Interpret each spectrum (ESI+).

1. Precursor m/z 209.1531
85.028 = 6 (C4H5O2+); 121.100 = 1 (C9H13+ loss of C4H8O2); 133.100 = 1 (C10H13+ loss of C3H8O2); 135.080 = 1 (C9H11O+ loss of C4H10O); 135.116 = 1 (C10H15+ loss of C3H6O2)
147.116 = 1 (C11H15+ loss of C2H6O2); 149.095 = 1 (C10H13O+ loss of C3H8O); 149.132 = 1 (C11H17+ loss of C2H4O2); 153.090 = 1 (C9H13O2+ loss of C4H8); 163.111 = 1 (C11H15O+ loss of C2H6O)
163.148 = 1 (C12H19+ loss of CH2O2); 167.085 = 1; 173.131 = 1 (C13H17+ loss of 2 H2O); 181.100 = 2; 191.105 = 1
191.142 = 2 (C13H19O+ loss of H2O); 194.108 = 1; 209.153 = 100 (precursor)
What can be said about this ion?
Likely formula C13H20O2 ([M+H]+, ion C13H21O2+). Retention 8.9 min.

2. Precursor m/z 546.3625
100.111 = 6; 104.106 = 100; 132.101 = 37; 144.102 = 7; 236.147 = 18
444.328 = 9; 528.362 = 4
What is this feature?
Ranked ion formulas (unconfirmed): C28H52NO9+ (83% of fragment height). Under C28H52NO9+: fragments: 236.147 C10H22NO5+, 144.102 C7H14NO2+, 132.101 C6H14NO2+, 104.106 C5H14NO+, 100.111 C6H14N+. Retention 8.9 min.

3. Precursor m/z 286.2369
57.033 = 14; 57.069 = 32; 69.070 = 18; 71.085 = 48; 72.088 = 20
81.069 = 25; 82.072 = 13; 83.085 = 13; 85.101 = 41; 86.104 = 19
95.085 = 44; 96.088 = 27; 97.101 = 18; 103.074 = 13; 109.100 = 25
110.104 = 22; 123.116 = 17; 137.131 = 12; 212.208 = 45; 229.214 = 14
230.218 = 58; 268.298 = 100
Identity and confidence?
By mass alone: 137.131 C10H17+, 123.116 C9H15+, 109.100 C8H13+, 103.074 C5H11O2+, 97.101 C7H13+, 95.085 C7H11+, 85.101 C6H13+, 83.085 C6H11+, 81.069 C6H9+, 71.085 C5H11+, 69.070 C5H9+, 57.069 C4H9+, 57.033 C3H5O+. Retention 8.9 min.

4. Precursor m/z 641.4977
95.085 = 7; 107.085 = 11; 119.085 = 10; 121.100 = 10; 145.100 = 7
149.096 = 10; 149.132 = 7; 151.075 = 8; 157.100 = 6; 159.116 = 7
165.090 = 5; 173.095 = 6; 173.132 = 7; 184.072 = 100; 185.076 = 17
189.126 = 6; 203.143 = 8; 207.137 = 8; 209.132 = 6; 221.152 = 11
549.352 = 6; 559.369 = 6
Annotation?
By mass alone: 165.090 C10H13O2+, 159.116 C12H15+, 157.100 C12H13+, 151.075 C9H11O2+, 149.132 C11H17+, 149.096 C10H13O+, 145.100 C11H13+, 121.100 C9H13+, 119.085 C9H11+, 107.085 C8H11+, 95.085 C7H11+. Retention 9.1 min.

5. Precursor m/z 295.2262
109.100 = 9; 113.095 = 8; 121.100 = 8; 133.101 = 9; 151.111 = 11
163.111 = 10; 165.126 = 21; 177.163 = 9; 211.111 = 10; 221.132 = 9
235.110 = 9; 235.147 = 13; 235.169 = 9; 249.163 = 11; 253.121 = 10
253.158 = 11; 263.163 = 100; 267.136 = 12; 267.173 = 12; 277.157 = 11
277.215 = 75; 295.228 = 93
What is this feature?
Neutral losses: H2O to 277.215. By mass alone: 165.126 C11H17O+, 163.111 C11H15O+, 151.111 C10H15O+, 133.101 C10H13+, 121.100 C9H13+, 113.095 C7H13O+, 109.100 C8H13+. Retention 9.1 min.

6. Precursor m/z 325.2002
181.049 = 2; 209.117 = 47 (C12H17O3+); 237.111 = 100 (C13H17O4+ loss of C5H12O); 251.121 = 2; 251.147 = 3
269.137 = 16 (C14H21O5+ loss of C4H8); 275.199 = 3; 293.174 = 4; 293.210 = 5
Best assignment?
Likely formula C18H28O5 ([M+H]+, ion C18H29O5+). Retention 9.1 min.

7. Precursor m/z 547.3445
89.059 = 4 (C4H9O2+); 95.085 = 1 (C7H11+); 104.106 = 1; 111.079 = 1 (C7H11O+); 133.085 = 3 (C6H13O3+)
135.080 = 1 (C9H11O+); 159.116 = 1 (C12H15+); 229.070 = 1 (C10H13O6+); 459.349 = 1; 511.224 = 1
547.344 = 100 (precursor)
Identity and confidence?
Likely formula C26H52O10 ([M+Na]+, ion C26H52NaO10+). Another ion of the same compound would help confirm this. Retention 9.1 min.

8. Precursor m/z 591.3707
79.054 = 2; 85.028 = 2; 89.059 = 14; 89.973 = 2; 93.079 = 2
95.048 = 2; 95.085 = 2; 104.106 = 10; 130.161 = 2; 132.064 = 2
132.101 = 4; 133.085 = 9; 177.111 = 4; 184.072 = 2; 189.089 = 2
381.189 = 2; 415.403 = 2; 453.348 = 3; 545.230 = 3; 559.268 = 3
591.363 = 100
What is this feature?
By mass alone: 132.064 C5H10NO3+, 104.106 C5H14NO+, 95.085 C7H11+, 89.059 C4H9O2+, 85.028 C4H5O2+, 79.054 C6H7+. Possible markers: 104.106 (choline), 89.059 (polyethylene glycol unit). Retention 9.1 min.

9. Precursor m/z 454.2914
51.914 = 5; 54.047 = 5; 54.931 = 5; 73.966 = 5; 85.039 = 5
95.998 = 5; 109.101 = 6 (C8H13+); 144.101 = 50 (C7H14NO2+); 149.096 = 6 (C10H13O+); 149.993 = 6
184.072 = 6 (C5H15NO4P+); 197.213 = 6; 200.127 = 9 (C10H18NO3+); 215.261 = 8; 219.925 = 6
236.057 = 10; 313.272 = 100 (C19H37O3+); 367.280 = 11; 371.322 = 6; 410.360 = 12
454.297 = 6
Best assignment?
Best ion formula, uncertain: C21H45NO7P+. Likely class: Glycerophospholipids. Retention 9.1 min.

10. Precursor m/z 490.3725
86.096 = 1; 104.106 = 55 (C5H14NO+); 105.109 = 3; 132.101 = 16 (C6H14NO2+); 490.371 = 100 (precursor)
Annotation?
Likely LDGCC 16:0, CCCCCCCCCCCCCCCC(=O)OCC(O)COC(OCC[N+](C)(C)C)C(=O)[O-] or a close isomer (C26H51NO7, [M+H]+). Retention 9.2 min.
Ranked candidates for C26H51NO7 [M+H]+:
  LDGCC 16:0, CCCCCCCCCCCCCCCC(=O)OCC(O)COC(OCC[N+](C)(C)C)C(=O)[O-], p=0.84
  not listed, p=0.16

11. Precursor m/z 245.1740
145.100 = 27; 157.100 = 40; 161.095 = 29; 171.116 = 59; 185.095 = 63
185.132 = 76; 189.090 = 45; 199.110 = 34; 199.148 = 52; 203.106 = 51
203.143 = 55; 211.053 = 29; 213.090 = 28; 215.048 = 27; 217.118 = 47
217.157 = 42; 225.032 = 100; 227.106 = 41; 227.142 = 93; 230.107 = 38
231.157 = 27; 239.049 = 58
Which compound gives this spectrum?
Best ion formula, uncertain: C13H25O4+. Another ion of the same compound would help confirm this. Retention 9.2 min.

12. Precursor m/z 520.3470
74.059 = 6; 89.059 = 7 (C4H9O2+); 116.070 = 16; 130.049 = 35; 133.085 = 6 (C6H13O3+)
134.080 = 56; 144.065 = 52; 162.075 = 7 (C6H12NO4+); 184.072 = 7; 190.070 = 100 (C7H12NO5+)
282.116 = 17 (C10H20NO8+); 313.274 = 4; 354.302 = 2; 502.330 = 3; 520.352 = 10
What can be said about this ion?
Best ion formula, uncertain: C26H50NO9+. The call may need more than this one scan. Retention 9.2 min.

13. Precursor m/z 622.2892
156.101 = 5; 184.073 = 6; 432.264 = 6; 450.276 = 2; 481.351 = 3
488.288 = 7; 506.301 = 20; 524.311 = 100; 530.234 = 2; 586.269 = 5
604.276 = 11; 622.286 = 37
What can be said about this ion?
Neutral losses: H2O to 604.276, H3PO4 to 524.311. Retention 9.3 min.

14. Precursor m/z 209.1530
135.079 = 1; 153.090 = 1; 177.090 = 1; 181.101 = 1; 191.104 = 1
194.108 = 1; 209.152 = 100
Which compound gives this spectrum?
Composition C13H21O2+; not identified further. A better scan would help confirm this. Retention 9.3 min.

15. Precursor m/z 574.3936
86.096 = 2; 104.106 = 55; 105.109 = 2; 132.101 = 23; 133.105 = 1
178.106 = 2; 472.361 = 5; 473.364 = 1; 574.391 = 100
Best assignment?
Ranked ion formulas (unconfirmed): C30H56NO9+ (82% of fragment height). Under C30H56NO9+: assigned ions: 472.361 C26H50NO6+, 132.101 C6H14NO2+, 104.106 C5H14NO+. Retention 9.3 min.

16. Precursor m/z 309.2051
81.069 = 15 (C6H9+); 85.028 = 16 (C4H5O2+); 95.085 = 36 (C7H11+); 107.085 = 14 (C8H11+); 109.101 = 12 (C8H13+)
115.038 = 30 (C5H7O3+); 121.100 = 34 (C9H13+); 123.080 = 13 (C8H11O+); 133.100 = 17 (C10H13+); 135.116 = 14 (C10H15+)
139.111 = 58 (C9H15O+); 147.116 = 13 (C11H15+); 149.095 = 12 (C10H13O+); 151.074 = 12 (C9H11O2+); 153.127 = 29 (C10H17O+)
179.105 = 13 (C11H15O2+); 193.121 = 14 (C12H17O2+); 217.141 = 42 (C11H21O4+ loss of C7H8); 221.116 = 77 (C13H17O3+ loss of C5H12O); 253.142 = 64 (C14H21O4+ loss of C4H8)
259.204 = 24; 277.215 = 100
Best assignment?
Composition C18H29O4+; not identified further. Retention 9.4 min.

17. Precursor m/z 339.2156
95.085 = 41 (C7H11+); 97.100 = 31 (C7H13+); 109.100 = 35 (C8H13+); 121.064 = 33 (C8H9O+); 121.100 = 32 (C9H13+)
125.095 = 41 (C8H13O+); 133.100 = 26 (C10H13+); 135.080 = 37 (C9H11O+); 135.116 = 31 (C10H15+); 147.115 = 29 (C11H15+)
153.090 = 31 (C9H13O2+); 251.142 = 46 (C18H19O+ loss of CH12O4); 261.183 = 30 (C17H25O2+ loss of C2H6O3); 265.158 = 73; 279.136 = 42
279.172 = 35; 289.178 = 100 (C18H25O3+ loss of CH6O2); 297.183 = 29; 307.130 = 27; 307.189 = 76 (C18H27O4+ loss of CH4O)
311.198 = 29; 321.183 = 35
Identity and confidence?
Likely formula C19H30O5 ([M+H]+, ion C19H31O5+). Retention 9.5 min.
Ranked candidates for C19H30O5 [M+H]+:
  COCC1C(=O)OC1CCCCC(C)CC(C)=CC(C)=CC(=O)O, p=0.08
  COC(=O)C=C(C)C=C(C)CC(C)CCCCC1OC(=O)C1CO, p=0.06
  not listed, p=0.86

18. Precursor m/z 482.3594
86.096 = 5 (C5H12N+); 104.106 = 100 (C5H14NO+); 124.999 = 4; 184.072 = 23 (C5H15NO4P+); 482.358 = 23 (precursor)
What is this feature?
Likely the lipid LPC O-16:0 (C24H52NO6P, [M+H]+). Retention 9.5 min.

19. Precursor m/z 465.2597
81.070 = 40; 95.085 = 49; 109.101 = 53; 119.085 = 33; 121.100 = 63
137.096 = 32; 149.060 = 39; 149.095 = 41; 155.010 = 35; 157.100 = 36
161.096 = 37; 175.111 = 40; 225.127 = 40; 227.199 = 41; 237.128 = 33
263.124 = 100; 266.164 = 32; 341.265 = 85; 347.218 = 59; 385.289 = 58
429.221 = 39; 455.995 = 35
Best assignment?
By mass alone: 157.100 C12H13+, 149.095 C10H13O+, 137.096 C9H13O+, 121.100 C9H13+, 119.085 C9H11+, 95.085 C7H11+, 81.070 C6H9+. Retention 9.5 min.

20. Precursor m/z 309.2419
81.069 = 6 (C6H9+); 85.064 = 16 (C5H9O+); 95.085 = 9 (C7H11+); 107.085 = 9 (C8H11+); 109.100 = 12 (C8H13+)
121.101 = 15 (C9H13+); 125.095 = 8 (C8H13O+); 133.100 = 9 (C10H13+); 135.116 = 13 (C10H15+); 147.116 = 7 (C11H15+)
149.132 = 17 (C11H17+); 151.111 = 10 (C10H15O+); 161.132 = 6 (C12H17+); 175.147 = 6 (C13H19+); 193.158 = 15 (C13H21O+)
203.127 = 6; 221.116 = 6; 231.209 = 7 (C17H27+ loss of C2H6O3); 241.194 = 6 (C18H25+ loss of CH8O3); 259.204 = 10 (C18H27O+ loss of CH6O2)
277.215 = 100 (C18H29O2+ loss of CH4O); 281.152 = 7
What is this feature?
A weak lead: FA 18:3;O methyl ester, C19H32O3, [M+H]+. Retention 9.5 min.

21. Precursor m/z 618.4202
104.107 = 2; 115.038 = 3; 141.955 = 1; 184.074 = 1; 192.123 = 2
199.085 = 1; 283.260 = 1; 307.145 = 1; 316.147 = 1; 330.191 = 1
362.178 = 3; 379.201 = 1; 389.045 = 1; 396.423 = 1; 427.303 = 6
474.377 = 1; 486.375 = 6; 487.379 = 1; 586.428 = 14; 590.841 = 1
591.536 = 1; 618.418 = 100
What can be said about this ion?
Neutral losses: C5H8O4 to 486.375. By mass alone: 115.038 C5H7O3+, 104.107 C5H14NO+. Retention 9.7 min.

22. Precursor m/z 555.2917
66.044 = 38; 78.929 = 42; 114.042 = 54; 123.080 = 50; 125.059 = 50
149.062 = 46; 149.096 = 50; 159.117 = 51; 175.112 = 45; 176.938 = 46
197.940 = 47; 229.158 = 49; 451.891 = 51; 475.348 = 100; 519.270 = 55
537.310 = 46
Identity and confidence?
Best ion formula, uncertain: C30H44NaO8+. Retention 9.7 min.

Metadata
Source given for the study: environmental samples
MS platform: LTQ Orbitrap Elite
Sample: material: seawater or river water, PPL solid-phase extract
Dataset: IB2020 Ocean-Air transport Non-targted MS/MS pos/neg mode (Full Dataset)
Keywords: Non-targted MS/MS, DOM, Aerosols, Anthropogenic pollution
